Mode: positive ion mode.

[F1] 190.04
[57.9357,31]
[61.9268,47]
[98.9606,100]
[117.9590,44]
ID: Likely inorganic or metal-containing ion. A better scan would help confirm this. Elutes at 15.6 min.

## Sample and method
Organism or sample type: Mus musculus
Acquired on: ABI Sciex 5600 TripleTOF
Study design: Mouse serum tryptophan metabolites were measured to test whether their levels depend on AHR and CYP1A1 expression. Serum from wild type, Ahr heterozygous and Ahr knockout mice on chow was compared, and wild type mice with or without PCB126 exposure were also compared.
Genotype: Ahr knockout (Ahr-/-)
Treatment: none (chow diet)
Material: serum
Sample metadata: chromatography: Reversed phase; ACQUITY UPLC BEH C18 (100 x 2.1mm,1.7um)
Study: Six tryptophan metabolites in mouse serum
